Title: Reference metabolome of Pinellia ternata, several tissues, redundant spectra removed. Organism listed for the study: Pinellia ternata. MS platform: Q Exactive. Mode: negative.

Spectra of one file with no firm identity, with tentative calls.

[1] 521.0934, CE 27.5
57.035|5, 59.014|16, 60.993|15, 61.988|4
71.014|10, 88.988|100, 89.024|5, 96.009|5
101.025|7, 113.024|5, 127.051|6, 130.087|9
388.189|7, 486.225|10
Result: Ion formula probably C23H21O14-.
Annotated peaks: 57.035 C3H5O- | 59.014 C2H3O2- | 60.993 CHO3- | 71.014 C3H3O2- | 88.988 C2HO4- | 89.024 C3H5O3- | 101.025 C4H5O3- | 113.024 C5H5O3-

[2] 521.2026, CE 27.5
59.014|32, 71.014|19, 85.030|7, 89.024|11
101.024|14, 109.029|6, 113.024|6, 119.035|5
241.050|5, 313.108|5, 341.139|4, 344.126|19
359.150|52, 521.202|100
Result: [M-H]- of C26H34O11; probably Isolariciresinol 9-O-glucoside, COc1cc(C2c3cc(O)c(OC)cc3CC(COC3OC(CO)C(O)C(O)C3O)C2CO)ccc1O or a near isomer.
Annotated peaks: 59.014 C2H3O2- | 71.014 C3H3O2- | 85.030 C4H5O2- | 89.024 C3H5O3- | 101.024 C4H5O3- | 109.029 C6H5O2- | 113.024 C5H5O3- | 119.035 C4H7O4- | 241.050 C14H9O4- | 313.108 C18H17O5- | 341.139 C20H21O5- | 344.126 C19H20O6-• | 359.150 C20H23O6- | 521.202 C26H33O11- (precursor)
Structure candidates for C26H34O11 [M-H]-, most likely first: Isolariciresinol 9-O-glucoside, COc1cc(C2c3cc(O)c(OC)cc3CC(COC3OC(CO)C(O)C(O)C3O)C2CO)ccc1O, p=0.09 | Isolariciresinol 9'-O-glucoside, COc1cc(C2c3cc(O)c(OC)cc3CC(CO)C2COC2OC(CO)C(O)C(O)C2O)ccc1O, p=0.06 | something else, p=0.85

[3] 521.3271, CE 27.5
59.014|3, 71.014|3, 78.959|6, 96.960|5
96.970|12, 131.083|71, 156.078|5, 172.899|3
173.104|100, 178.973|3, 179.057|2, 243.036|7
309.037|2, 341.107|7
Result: Low-mass fragments fit 173.104 C6H13N4O2-, 131.083 C5H11N2O2-. Formula: undetermined. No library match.

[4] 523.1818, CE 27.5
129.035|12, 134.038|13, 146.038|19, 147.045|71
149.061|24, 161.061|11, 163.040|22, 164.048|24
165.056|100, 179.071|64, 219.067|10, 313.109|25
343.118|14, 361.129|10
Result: [M-H]- of C25H32O12; a weak lead is COc1cc(C(O)C(CO)Oc2ccc(C=CCO)cc2OC2OC(CO)C(O)C(O)C2O)ccc1O or something close to it.
Annotated peaks: 129.035 C9H5O- | 134.038 C8H6O2-• | 146.038 C9H6O2-• | 147.045 C9H7O2- | 149.061 C9H9O2- | 161.061 C10H9O2- | 163.040 C9H7O3- | 164.048 C9H8O3-• | 165.056 C9H9O3- | 179.071 C10H11O3- | 219.067 C12H11O4- | 313.109 C18H17O5- | 343.118 C19H19O6- | 361.129 C19H21O7-

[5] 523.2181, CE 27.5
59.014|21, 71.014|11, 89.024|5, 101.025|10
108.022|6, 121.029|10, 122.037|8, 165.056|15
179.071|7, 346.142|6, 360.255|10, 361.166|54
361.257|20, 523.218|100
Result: [M-H]- of C26H36O11; a weak lead is Secoisolariciresinol monoglucoside, COc1cc(CC(CO)C(COC2OC(CO)C(O)C(O)C2O)Cc2ccc(O)c(OC)c2)ccc1O or something close to it.
Annotated peaks: 59.014 C2H3O2- | 71.014 C3H3O2- | 89.024 C3H5O3- | 101.025 C4H5O3- | 108.022 C6H4O2-• | 121.029 C7H5O2- | 122.037 C7H6O2-• | 165.056 C9H9O3- | 179.071 C10H11O3- | 346.142 C19H22O6-• | 361.166 C20H25O6- | 523.218 C26H35O11- (precursor)
Structure candidates for C26H36O11 [M-H]-, most likely first: Secoisolariciresinol monoglucoside, COc1cc(CC(CO)C(COC2OC(CO)C(O)C(O)C2O)Cc2ccc(O)c(OC)c2)ccc1O, p=0.54 | something else, p=0.46

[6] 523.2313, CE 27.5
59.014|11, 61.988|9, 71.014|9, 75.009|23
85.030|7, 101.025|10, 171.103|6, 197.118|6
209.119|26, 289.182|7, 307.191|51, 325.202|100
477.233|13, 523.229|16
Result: Low-mass fragments fit 171.103 C9H15O3-, 101.025 C4H5O3-, 85.030 C4H5O2-, 75.009 C2H3O3-, 71.014 C3H3O2-, 59.014 C2H3O2-. Formula: undetermined. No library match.

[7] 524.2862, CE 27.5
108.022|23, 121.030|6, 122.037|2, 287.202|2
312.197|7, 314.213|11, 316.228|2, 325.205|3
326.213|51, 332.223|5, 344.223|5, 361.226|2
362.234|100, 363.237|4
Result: Ion formula probably C27H42NO9-.
Annotated peaks: 108.022 C6H4O2-• | 121.030 C7H5O2- | 312.197 C20H26NO2- | 314.213 C20H28NO2- | 326.213 C21H28NO2- | 332.223 C20H30NO3- | 344.223 C21H30NO3- | 362.234 C21H32NO4-

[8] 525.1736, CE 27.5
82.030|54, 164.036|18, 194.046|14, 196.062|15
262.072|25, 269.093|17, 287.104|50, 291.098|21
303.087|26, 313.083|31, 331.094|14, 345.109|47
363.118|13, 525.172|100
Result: Low-mass fragments fit 82.030 C4H4NO-. Formula candidates: C23H29N2O12- 0.22; C24H33N2O7S2- 0.14. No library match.
